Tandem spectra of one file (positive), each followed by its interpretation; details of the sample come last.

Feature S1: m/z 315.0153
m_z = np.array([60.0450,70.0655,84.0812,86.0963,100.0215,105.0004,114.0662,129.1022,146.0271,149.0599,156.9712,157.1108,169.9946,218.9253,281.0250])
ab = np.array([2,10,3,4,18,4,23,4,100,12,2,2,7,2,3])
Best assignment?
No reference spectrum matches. Formula: undetermined. Fragments with one fitting formula: 114.0662 C4H8N3O+, 70.0655 C4H8N+. Eluted at 38 s.

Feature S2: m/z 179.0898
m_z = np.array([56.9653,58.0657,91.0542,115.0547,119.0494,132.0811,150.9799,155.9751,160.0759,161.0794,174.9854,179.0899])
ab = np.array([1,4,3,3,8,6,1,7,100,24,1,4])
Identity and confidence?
[M+H]+ of C10H11NO2; best candidate, uncertain: 5-Hydroxytryptophol, OCCc1c[nH]c2ccc(O)cc12. What was isolated is the M+1 isotope of that ion. Estimated probability 0.69. Eluted at 64 s.

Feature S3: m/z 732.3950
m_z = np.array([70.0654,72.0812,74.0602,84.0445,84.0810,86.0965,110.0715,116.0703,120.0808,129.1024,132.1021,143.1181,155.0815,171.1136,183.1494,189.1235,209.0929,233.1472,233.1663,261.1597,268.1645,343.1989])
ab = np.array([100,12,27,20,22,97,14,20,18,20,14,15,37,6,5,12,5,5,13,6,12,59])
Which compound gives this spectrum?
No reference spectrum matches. Formula: undetermined. Fragments with one fitting formula: 155.0815 C7H11N2O2+, 143.1181 C7H15N2O+, 132.1021 C6H14NO2+, 129.1024 C6H13N2O+, 120.0808 C8H10N+, 116.0703 C5H10NO2+, 110.0715 C5H8N3+, 86.0965 C5H12N+, 84.0810 C5H10N+, 84.0445 C4H6NO+, 74.0602 C3H8NO+, 72.0812 C4H10N+, 70.0654 C4H8N+. Often a marker: 120.0808 (phenylalanine immonium), 86.0965 (leucine or isoleucine immonium), 84.0810 (lysine or pipecolate immonium); isomers are possible. Eluted at 185 s.

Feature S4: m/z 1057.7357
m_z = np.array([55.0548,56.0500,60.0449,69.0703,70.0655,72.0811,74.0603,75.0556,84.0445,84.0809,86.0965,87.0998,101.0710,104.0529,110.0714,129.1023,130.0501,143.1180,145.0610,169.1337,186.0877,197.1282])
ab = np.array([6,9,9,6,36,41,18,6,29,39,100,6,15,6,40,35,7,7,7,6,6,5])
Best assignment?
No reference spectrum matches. Formula: undetermined. Fragments with one fitting formula: 169.1337 C9H17N2O+, 145.0610 C5H9N2O3+, 143.1180 C7H15N2O+, 130.0501 C5H8NO3+, 129.1023 C6H13N2O+, 110.0714 C5H8N3+, 101.0710 C4H9N2O+, 86.0965 C5H12N+, 84.0809 C5H10N+, 84.0445 C4H6NO+, 75.0556 C2H7N2O+, 74.0603 C3H8NO+, 72.0811 C4H10N+, 70.0655 C4H8N+, 69.0703 C5H9+, 60.0449 C2H6NO+, 56.0500 C3H6N+, 55.0548 C4H7+. Often a marker: 110.0714 (histidine immonium), 86.0965 (leucine or isoleucine immonium), 84.0809 (lysine or pipecolate immonium); isomers are possible. Eluted at 205 s.

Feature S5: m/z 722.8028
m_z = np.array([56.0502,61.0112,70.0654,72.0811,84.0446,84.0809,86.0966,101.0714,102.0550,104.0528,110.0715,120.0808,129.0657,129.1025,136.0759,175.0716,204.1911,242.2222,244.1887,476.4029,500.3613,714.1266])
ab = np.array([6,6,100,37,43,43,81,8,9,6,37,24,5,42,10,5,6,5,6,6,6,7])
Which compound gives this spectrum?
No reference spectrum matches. Formula: undetermined. Fragments with one fitting formula: 136.0759 C8H10NO+, 129.1025 C6H13N2O+, 129.0657 C5H9N2O2+, 120.0808 C8H10N+, 110.0715 C5H8N3+, 102.0550 C4H8NO2+, 101.0714 C4H9N2O+, 86.0966 C5H12N+, 84.0809 C5H10N+, 84.0446 C4H6NO+, 72.0811 C4H10N+, 70.0654 C4H8N+. Often a marker: 120.0808 (phenylalanine immonium), 110.0715 (histidine immonium), 86.0966 (leucine or isoleucine immonium); isomers are possible. Eluted at 225 s.

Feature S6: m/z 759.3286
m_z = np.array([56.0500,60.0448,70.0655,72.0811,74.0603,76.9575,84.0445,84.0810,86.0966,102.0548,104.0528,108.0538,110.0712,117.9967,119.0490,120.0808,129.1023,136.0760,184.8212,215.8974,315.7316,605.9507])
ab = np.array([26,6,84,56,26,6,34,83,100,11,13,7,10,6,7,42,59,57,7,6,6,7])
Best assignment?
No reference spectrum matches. Candidate ion formulas, none certain: C45H47N2O9+ (score 0.09, explains 81%). Fragments with one fitting formula: 136.0760 C8H10NO+, 129.1023 C6H13N2O+, 120.0808 C8H10N+, 110.0712 C5H8N3+, 102.0548 C4H8NO2+, 86.0966 C5H12N+, 84.0810 C5H10N+, 84.0445 C4H6NO+, 74.0603 C3H8NO+, 72.0811 C4H10N+, 70.0655 C4H8N+, 60.0448 C2H6NO+, 56.0500 C3H6N+. Often a marker: 136.0760 (tyrosine immonium), 120.0808 (phenylalanine immonium), 86.0966 (leucine or isoleucine immonium); isomers are possible. Eluted at 225 s.

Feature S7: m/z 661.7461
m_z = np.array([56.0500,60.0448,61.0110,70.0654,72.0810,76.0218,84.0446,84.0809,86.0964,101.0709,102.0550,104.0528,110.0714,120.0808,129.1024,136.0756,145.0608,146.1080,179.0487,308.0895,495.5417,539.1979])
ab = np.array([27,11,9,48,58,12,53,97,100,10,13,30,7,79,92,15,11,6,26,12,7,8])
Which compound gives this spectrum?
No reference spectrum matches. Formula: undetermined. Fragments with one fitting formula: 145.0608 C5H9N2O3+, 136.0756 C8H10NO+, 129.1024 C6H13N2O+, 120.0808 C8H10N+, 110.0714 C5H8N3+, 102.0550 C4H8NO2+, 101.0709 C4H9N2O+, 86.0964 C5H12N+, 84.0809 C5H10N+, 84.0446 C4H6NO+, 72.0810 C4H10N+, 70.0654 C4H8N+, 60.0448 C2H6NO+, 56.0500 C3H6N+. Often a marker: 120.0808 (phenylalanine immonium), 86.0964 (leucine or isoleucine immonium), 84.0809 (lysine or pipecolate immonium); isomers are possible. Eluted at 227 s.

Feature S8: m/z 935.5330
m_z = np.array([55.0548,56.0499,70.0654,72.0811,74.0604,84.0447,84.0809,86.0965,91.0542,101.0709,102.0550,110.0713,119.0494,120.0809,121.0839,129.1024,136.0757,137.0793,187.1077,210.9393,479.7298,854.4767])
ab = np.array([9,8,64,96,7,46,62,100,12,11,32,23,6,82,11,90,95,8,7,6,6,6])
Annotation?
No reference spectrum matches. Formula: undetermined. Fragments with one fitting formula: 136.0757 C8H10NO+, 129.1024 C6H13N2O+, 120.0809 C8H10N+, 110.0713 C5H8N3+, 102.0550 C4H8NO2+, 101.0709 C4H9N2O+, 91.0542 C7H7+, 86.0965 C5H12N+, 84.0809 C5H10N+, 84.0447 C4H6NO+, 74.0604 C3H8NO+, 72.0811 C4H10N+, 70.0654 C4H8N+, 56.0499 C3H6N+, 55.0548 C4H7+. Often a marker: 136.0757 (tyrosine immonium), 120.0809 (phenylalanine immonium), 110.0713 (histidine immonium); isomers are possible. Eluted at 254 s.

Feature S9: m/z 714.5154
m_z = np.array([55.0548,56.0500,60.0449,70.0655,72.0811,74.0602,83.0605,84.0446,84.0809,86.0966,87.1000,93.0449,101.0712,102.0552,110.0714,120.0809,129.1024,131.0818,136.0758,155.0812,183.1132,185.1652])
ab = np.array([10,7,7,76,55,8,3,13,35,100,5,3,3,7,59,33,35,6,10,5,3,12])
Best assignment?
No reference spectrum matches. Formula: undetermined. Fragments with one fitting formula: 155.0812 C7H11N2O2+, 136.0758 C8H10NO+, 131.0818 C5H11N2O2+, 129.1024 C6H13N2O+, 120.0809 C8H10N+, 110.0714 C5H8N3+, 102.0552 C4H8NO2+, 86.0966 C5H12N+, 84.0809 C5H10N+, 84.0446 C4H6NO+, 74.0602 C3H8NO+, 72.0811 C4H10N+, 70.0655 C4H8N+, 60.0449 C2H6NO+, 56.0500 C3H6N+, 55.0548 C4H7+. Often a marker: 120.0809 (phenylalanine immonium), 110.0714 (histidine immonium), 86.0966 (leucine or isoleucine immonium); isomers are possible. Eluted at 266 s.

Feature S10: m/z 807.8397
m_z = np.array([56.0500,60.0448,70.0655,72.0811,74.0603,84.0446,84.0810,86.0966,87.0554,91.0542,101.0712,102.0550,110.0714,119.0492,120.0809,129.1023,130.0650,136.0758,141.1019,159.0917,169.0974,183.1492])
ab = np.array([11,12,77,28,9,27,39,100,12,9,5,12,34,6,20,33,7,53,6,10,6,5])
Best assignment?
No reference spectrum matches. Formula: undetermined. Fragments with one fitting formula: 169.0974 C8H13N2O2+, 159.0917 C10H11N2+, 141.1019 C7H13N2O+, 136.0758 C8H10NO+, 130.0650 C9H8N+, 129.1023 C6H13N2O+, 120.0809 C8H10N+, 110.0714 C5H8N3+, 102.0550 C4H8NO2+, 101.0712 C4H9N2O+, 91.0542 C7H7+, 87.0554 C3H7N2O+, 86.0966 C5H12N+, 84.0810 C5H10N+, 84.0446 C4H6NO+, 74.0603 C3H8NO+, 72.0811 C4H10N+, 70.0655 C4H8N+, 60.0448 C2H6NO+, 56.0500 C3H6N+. Often a marker: 136.0758 (tyrosine immonium), 120.0809 (phenylalanine immonium), 110.0714 (histidine immonium); isomers are possible. Eluted at 266 s.

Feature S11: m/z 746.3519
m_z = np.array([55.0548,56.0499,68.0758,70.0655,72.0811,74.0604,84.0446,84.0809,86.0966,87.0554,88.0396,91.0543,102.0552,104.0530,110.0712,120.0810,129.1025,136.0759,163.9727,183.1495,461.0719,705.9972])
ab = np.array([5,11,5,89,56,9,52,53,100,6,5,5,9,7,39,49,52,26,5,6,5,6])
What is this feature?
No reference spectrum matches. Formula: undetermined. Fragments with one fitting formula: 136.0759 C8H10NO+, 129.1025 C6H13N2O+, 120.0810 C8H10N+, 110.0712 C5H8N3+, 102.0552 C4H8NO2+, 91.0543 C7H7+, 87.0554 C3H7N2O+, 86.0966 C5H12N+, 84.0809 C5H10N+, 84.0446 C4H6NO+, 74.0604 C3H8NO+, 72.0811 C4H10N+, 70.0655 C4H8N+, 56.0499 C3H6N+, 55.0548 C4H7+. Often a marker: 136.0759 (tyrosine immonium), 120.0810 (phenylalanine immonium), 110.0712 (histidine immonium); isomers are possible. Eluted at 267 s.

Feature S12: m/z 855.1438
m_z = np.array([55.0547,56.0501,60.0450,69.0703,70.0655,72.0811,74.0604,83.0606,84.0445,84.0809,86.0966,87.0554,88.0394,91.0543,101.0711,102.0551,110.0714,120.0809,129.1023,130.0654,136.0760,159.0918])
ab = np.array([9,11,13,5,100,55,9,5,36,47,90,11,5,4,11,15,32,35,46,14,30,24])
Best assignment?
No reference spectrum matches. Formula: undetermined. Fragments with one fitting formula: 159.0918 C10H11N2+, 136.0760 C8H10NO+, 130.0654 C9H8N+, 129.1023 C6H13N2O+, 120.0809 C8H10N+, 110.0714 C5H8N3+, 102.0551 C4H8NO2+, 101.0711 C4H9N2O+, 87.0554 C3H7N2O+, 86.0966 C5H12N+, 84.0809 C5H10N+, 84.0445 C4H6NO+, 74.0604 C3H8NO+, 72.0811 C4H10N+, 70.0655 C4H8N+, 60.0450 C2H6NO+, 56.0501 C3H6N+, 55.0547 C4H7+. Often a marker: 159.0918 (tryptophan immonium), 136.0760 (tyrosine immonium), 120.0809 (phenylalanine immonium); isomers are possible. Eluted at 269 s.

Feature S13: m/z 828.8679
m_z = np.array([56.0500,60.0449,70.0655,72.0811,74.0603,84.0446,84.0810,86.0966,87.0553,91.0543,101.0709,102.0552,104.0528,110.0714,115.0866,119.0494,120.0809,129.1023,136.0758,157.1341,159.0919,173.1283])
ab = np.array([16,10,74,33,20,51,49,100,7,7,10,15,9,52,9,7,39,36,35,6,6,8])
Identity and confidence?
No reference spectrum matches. Formula: undetermined. Fragments with one fitting formula: 173.1283 C8H17N2O2+, 159.0919 C10H11N2+, 157.1341 C8H17N2O+, 136.0758 C8H10NO+, 129.1023 C6H13N2O+, 120.0809 C8H10N+, 115.0866 C5H11N2O+, 110.0714 C5H8N3+, 102.0552 C4H8NO2+, 101.0709 C4H9N2O+, 91.0543 C7H7+, 87.0553 C3H7N2O+, 86.0966 C5H12N+, 84.0810 C5H10N+, 84.0446 C4H6NO+, 74.0603 C3H8NO+, 72.0811 C4H10N+, 70.0655 C4H8N+, 60.0449 C2H6NO+, 56.0500 C3H6N+. Often a marker: 136.0758 (tyrosine immonium), 120.0809 (phenylalanine immonium), 110.0714 (histidine immonium); isomers are possible. Eluted at 274 s.

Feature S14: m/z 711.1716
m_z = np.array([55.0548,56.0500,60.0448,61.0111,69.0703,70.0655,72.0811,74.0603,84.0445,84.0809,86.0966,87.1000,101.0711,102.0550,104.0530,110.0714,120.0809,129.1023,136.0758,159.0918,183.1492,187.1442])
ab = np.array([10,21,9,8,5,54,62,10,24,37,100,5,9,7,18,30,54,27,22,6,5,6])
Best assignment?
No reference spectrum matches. Formula: undetermined. Fragments with one fitting formula: 159.0918 C10H11N2+, 136.0758 C8H10NO+, 129.1023 C6H13N2O+, 120.0809 C8H10N+, 110.0714 C5H8N3+, 102.0550 C4H8NO2+, 101.0711 C4H9N2O+, 86.0966 C5H12N+, 84.0809 C5H10N+, 84.0445 C4H6NO+, 74.0603 C3H8NO+, 72.0811 C4H10N+, 70.0655 C4H8N+, 69.0703 C5H9+, 60.0448 C2H6NO+, 56.0500 C3H6N+, 55.0548 C4H7+. Often a marker: 136.0758 (tyrosine immonium), 120.0809 (phenylalanine immonium), 110.0714 (histidine immonium); isomers are possible. Eluted at 276 s.

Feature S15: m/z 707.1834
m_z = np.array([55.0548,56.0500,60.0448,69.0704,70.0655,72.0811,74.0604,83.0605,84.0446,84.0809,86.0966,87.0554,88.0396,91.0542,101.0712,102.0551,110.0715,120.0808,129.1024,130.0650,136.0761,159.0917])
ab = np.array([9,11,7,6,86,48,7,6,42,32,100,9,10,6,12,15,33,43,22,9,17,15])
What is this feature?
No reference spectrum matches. Candidate ion formulas, none certain: C33H31N4O14+ (score 0.16, explains 100%). Fragments with one fitting formula: 159.0917 C10H11N2+, 136.0761 C8H10NO+, 130.0650 C9H8N+, 129.1024 C6H13N2O+, 120.0808 C8H10N+, 110.0715 C5H8N3+, 102.0551 C4H8NO2+, 101.0712 C4H9N2O+, 91.0542 C7H7+, 88.0396 C3H6NO2+, 87.0554 C3H7N2O+, 86.0966 C5H12N+, 84.0809 C5H10N+, 84.0446 C4H6NO+, 83.0605 C4H7N2+, 74.0604 C3H8NO+, 72.0811 C4H10N+, 70.0655 C4H8N+, 69.0704 C5H9+, 60.0448 C2H6NO+, 56.0500 C3H6N+, 55.0548 C4H7+. Often a marker: 136.0761 (tyrosine immonium), 120.0808 (phenylalanine immonium), 110.0715 (histidine immonium); isomers are possible. Eluted at 280 s.

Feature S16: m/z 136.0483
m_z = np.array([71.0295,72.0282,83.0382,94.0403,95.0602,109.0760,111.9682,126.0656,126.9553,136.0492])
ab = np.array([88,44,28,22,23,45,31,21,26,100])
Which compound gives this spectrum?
Composition C4H7N3NaO+; not identified further. Another ion of the same compound would help confirm this. Eluted at 320 s.

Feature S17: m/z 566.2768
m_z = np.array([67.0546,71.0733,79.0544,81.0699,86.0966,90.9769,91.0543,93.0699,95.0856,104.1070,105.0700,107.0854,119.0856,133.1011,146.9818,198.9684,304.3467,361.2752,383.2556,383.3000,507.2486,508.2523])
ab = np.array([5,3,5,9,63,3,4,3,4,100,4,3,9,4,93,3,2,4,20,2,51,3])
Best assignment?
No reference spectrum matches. Formula: undetermined. Fragments with one fitting formula: 119.0856 C9H11+, 104.1070 C5H14NO+, 86.0966 C5H12N+, 81.0699 C6H9+. Often a marker: 104.1070 (choline), 86.0966 (leucine or isoleucine immonium); isomers are possible. Eluted at 356 s.
